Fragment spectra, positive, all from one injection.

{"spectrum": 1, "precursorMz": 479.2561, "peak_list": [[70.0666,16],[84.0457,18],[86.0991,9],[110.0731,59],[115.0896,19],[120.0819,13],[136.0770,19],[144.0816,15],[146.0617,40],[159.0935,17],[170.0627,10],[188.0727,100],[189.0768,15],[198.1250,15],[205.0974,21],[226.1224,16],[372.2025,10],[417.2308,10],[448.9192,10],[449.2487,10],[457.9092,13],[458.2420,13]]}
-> Fragments with one fitting formula: 144.0816 C10H10N+, 136.0770 C8H10NO+, 120.0819 C8H10N+, 84.0457 C4H6NO+, 70.0666 C4H8N+. Commonly read as 136.0770 (tyrosine immonium), 84.0457 (glutamate or glutamine fragment), 70.0666 (proline immonium), though other structures fit. Retention time: 3.3 min.

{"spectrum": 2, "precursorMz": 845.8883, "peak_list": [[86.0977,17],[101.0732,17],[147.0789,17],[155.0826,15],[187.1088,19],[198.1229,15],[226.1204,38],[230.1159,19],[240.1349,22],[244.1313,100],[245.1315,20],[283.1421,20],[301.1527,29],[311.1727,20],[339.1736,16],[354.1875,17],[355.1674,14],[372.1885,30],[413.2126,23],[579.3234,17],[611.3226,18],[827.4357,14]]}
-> Fragments with one fitting formula: 86.0977 C5H12N+. Commonly read as 86.0977 (leucine or isoleucine immonium), though other structures fit. Retention time: 3.6 min.

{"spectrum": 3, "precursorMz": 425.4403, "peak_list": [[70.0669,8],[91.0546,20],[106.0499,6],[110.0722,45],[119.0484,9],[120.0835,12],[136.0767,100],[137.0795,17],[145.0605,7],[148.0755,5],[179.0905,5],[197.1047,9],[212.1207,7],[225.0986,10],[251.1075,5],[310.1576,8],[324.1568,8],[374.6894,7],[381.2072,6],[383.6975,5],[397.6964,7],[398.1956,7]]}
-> Fragments with one fitting formula: 145.0605 C5H9N2O3+, 106.0499 C3H8NO3+, 91.0546 C7H7+. Commonly read as 91.0546 (benzyl or tropylium), though other structures fit. Retention time: 3.6 min.

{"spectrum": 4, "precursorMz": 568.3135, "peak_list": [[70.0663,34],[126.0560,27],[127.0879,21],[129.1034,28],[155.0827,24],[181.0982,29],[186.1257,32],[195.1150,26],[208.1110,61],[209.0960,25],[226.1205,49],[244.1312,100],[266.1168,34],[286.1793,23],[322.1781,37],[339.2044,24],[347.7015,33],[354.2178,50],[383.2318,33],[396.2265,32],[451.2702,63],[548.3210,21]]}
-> Fragments with one fitting formula: 129.1034 C6H13N2O+, 127.0879 C6H11N2O+, 126.0560 C6H8NO2+, 70.0663 C4H8N+. Commonly read as 70.0663 (proline immonium), though other structures fit. Retention time: 3.0 min.

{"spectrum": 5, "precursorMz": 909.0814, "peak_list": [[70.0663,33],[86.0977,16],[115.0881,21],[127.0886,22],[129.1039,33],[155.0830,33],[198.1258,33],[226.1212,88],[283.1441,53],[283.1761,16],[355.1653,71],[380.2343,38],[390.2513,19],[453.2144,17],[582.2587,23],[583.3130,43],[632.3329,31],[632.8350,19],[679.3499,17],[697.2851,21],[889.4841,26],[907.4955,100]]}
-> Fragments with one fitting formula: 129.1039 C6H13N2O+, 115.0881 C5H11N2O+, 86.0977 C5H12N+, 70.0663 C4H8N+. Commonly read as 86.0977 (leucine or isoleucine immonium), 70.0663 (proline immonium), though other structures fit. Retention time: 3.3 min.

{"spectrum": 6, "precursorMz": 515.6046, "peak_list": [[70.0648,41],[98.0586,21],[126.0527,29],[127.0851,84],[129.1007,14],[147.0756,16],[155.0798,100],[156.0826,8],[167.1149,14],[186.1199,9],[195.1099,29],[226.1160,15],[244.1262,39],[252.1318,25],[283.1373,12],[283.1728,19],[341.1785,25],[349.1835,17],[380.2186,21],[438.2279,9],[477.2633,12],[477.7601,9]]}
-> Fragments with one fitting formula: 147.0756 C5H11N2O3+, 70.0648 C4H8N+. Commonly read as 70.0648 (proline immonium), though other structures fit. Retention time: 2.8 min.

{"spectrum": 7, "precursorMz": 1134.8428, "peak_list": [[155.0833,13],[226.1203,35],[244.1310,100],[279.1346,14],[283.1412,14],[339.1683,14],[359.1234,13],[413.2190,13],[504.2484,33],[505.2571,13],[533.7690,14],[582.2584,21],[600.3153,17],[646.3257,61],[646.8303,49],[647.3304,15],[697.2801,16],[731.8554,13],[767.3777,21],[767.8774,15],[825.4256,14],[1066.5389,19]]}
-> Unassigned. Retention time: 3.5 min.

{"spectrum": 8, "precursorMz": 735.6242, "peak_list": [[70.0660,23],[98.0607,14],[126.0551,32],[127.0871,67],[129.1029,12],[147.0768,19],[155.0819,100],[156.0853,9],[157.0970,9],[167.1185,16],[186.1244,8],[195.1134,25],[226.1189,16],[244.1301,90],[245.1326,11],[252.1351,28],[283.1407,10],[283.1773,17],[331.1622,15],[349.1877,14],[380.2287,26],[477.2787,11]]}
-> Fragments with one fitting formula: 70.0660 C4H8N+. Commonly read as 70.0660 (proline immonium), though other structures fit. Retention time: 2.9 min.

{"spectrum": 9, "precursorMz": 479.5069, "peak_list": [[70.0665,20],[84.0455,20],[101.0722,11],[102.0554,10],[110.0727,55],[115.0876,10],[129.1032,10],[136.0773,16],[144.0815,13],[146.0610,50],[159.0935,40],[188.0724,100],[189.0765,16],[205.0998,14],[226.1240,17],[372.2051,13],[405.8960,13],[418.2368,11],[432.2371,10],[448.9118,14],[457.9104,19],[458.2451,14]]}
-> Fragments with one fitting formula: 144.0815 C10H10N+, 115.0876 C5H11N2O+, 102.0554 C4H8NO2+, 101.0722 C4H9N2O+, 84.0455 C4H6NO+, 70.0665 C4H8N+. Commonly read as 84.0455 (glutamate or glutamine fragment), 70.0665 (proline immonium), though other structures fit. Retention time: 3.3 min.

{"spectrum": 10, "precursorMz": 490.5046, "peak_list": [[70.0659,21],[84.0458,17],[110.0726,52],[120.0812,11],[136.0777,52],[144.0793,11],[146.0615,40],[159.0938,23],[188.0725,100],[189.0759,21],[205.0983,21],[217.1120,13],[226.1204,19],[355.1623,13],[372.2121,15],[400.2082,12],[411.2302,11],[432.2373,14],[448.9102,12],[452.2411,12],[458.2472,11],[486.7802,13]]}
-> Fragments with one fitting formula: 120.0812 C8H10N+, 84.0458 C4H6NO+, 70.0659 C4H8N+. Commonly read as 84.0458 (glutamate or glutamine fragment), 70.0659 (proline immonium), though other structures fit. Retention time: 3.3 min.

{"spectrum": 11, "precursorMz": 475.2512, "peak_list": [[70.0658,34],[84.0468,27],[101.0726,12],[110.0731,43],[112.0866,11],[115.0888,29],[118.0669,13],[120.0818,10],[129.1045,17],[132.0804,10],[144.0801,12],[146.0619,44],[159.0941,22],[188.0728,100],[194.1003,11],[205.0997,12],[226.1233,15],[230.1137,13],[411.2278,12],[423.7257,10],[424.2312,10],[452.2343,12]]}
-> Fragments with one fitting formula: 120.0818 C8H10N+, 70.0658 C4H8N+. Commonly read as 70.0658 (proline immonium), though other structures fit. Retention time: 3.3 min.

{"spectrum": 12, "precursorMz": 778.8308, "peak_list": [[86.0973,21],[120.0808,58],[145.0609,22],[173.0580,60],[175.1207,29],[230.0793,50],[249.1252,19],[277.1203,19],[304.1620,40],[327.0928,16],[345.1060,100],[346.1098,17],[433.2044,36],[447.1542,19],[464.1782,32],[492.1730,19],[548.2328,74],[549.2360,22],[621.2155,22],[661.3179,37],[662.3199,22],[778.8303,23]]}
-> Fragments with one fitting formula: 120.0808 C8H10N+, 86.0973 C5H12N+. Commonly read as 120.0808 (phenylalanine immonium), 86.0973 (leucine or isoleucine immonium), though other structures fit. Retention time: 3.8 min.

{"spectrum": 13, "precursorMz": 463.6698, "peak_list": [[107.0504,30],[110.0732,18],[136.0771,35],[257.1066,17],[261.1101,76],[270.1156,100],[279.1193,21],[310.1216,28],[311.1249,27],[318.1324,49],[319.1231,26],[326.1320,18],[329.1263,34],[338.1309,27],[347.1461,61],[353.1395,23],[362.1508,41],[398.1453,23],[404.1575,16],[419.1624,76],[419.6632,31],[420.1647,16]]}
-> Fragments with one fitting formula: 136.0771 C8H10NO+, 107.0504 C7H7O+. Commonly read as 136.0771 (tyrosine immonium), though other structures fit. Retention time: 3.1 min.

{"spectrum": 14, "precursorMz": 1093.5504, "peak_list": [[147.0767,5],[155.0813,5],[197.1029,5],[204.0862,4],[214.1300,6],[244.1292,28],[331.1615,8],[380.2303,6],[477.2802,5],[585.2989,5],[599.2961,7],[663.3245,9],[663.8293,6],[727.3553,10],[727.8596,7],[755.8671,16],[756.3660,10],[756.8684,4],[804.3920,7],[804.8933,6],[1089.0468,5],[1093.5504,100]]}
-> Unassigned. Retention time: 2.9 min.

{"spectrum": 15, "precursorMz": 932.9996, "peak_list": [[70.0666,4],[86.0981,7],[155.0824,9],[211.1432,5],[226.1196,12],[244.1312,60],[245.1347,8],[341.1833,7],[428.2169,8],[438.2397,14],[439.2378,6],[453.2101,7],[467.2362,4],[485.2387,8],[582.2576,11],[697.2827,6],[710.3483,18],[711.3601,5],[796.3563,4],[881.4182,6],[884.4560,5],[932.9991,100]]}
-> Fragments with one fitting formula: 70.0666 C4H8N+. Retention time: 3.6 min.

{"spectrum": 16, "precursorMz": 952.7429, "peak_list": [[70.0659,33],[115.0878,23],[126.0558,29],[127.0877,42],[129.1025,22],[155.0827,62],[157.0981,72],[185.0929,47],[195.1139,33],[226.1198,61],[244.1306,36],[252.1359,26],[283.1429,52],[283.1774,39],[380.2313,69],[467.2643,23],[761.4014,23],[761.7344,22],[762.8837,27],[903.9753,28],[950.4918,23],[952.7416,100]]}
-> Fragments with one fitting formula: 127.0877 C6H11N2O+, 115.0878 C5H11N2O+, 70.0659 C4H8N+. Commonly read as 70.0659 (proline immonium), though other structures fit. Retention time: 2.9 min.

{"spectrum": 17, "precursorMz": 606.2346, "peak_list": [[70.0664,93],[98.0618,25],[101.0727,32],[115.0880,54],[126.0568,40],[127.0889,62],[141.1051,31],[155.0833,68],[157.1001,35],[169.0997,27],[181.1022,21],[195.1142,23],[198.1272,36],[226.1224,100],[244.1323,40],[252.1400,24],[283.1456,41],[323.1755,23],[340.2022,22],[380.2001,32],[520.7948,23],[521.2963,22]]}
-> Fragments with one fitting formula: 115.0880 C5H11N2O+, 70.0664 C4H8N+. Commonly read as 70.0664 (proline immonium), though other structures fit. Retention time: 3.1 min.

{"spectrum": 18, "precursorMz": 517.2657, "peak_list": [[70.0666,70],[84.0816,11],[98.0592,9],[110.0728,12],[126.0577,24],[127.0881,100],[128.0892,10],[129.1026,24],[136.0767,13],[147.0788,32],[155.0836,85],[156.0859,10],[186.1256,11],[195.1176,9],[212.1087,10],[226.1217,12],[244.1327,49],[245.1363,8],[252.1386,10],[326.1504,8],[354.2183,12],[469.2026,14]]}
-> Fragments with one fitting formula: 127.0881 C6H11N2O+, 84.0816 C5H10N+, 70.0666 C4H8N+. Commonly read as 70.0666 (proline immonium), though other structures fit. Retention time: 3.1 min.

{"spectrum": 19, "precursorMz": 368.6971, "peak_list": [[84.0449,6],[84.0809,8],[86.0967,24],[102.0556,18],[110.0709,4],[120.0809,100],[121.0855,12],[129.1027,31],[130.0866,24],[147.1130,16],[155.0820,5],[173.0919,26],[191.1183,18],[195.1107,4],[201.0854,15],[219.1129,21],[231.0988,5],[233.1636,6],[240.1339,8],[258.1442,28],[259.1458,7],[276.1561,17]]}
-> Fragments with one fitting formula: 120.0809 C8H10N+, 102.0556 C4H8NO2+, 86.0967 C5H12N+, 84.0809 C5H10N+, 84.0449 C4H6NO+. Commonly read as 120.0809 (phenylalanine immonium), 86.0967 (leucine or isoleucine immonium), though other structures fit. Retention time: 2.9 min.

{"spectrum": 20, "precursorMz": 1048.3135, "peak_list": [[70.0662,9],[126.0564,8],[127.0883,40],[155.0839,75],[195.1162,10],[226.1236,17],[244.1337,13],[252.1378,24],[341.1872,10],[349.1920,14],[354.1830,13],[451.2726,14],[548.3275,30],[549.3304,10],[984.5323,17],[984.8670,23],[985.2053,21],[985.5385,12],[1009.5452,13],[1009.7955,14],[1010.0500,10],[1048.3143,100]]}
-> Fragments with one fitting formula: 126.0564 C6H8NO2+, 70.0662 C4H8N+. Retention time: 3.0 min.

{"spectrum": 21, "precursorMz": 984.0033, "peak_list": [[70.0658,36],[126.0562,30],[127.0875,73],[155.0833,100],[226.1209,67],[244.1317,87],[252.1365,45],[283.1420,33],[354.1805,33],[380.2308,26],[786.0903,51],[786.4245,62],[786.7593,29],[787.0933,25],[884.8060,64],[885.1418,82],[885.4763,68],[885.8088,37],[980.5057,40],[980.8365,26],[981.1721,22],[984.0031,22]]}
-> Fragments with one fitting formula: 126.0562 C6H8NO2+, 70.0658 C4H8N+. Commonly read as 70.0658 (proline immonium), though other structures fit. Retention time: 3.0 min.

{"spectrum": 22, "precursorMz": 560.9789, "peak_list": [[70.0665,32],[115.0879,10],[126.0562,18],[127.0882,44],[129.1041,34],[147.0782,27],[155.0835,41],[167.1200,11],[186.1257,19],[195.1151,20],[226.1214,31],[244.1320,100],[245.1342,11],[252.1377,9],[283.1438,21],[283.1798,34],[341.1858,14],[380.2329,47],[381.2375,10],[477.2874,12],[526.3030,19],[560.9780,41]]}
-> Fragments with one fitting formula: 127.0882 C6H11N2O+, 126.0562 C6H8NO2+, 115.0879 C5H11N2O+, 70.0665 C4H8N+. Commonly read as 70.0665 (proline immonium), though other structures fit. Retention time: 2.7 min.

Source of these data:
Organism or sample type: Homo sapiens
Acquired on: maXis
Study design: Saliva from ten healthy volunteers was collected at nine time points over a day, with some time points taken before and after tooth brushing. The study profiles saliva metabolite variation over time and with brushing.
Time: time point 3
Material: saliva
Extract: methanol
Data set: SEED - Saliva Metabolomics
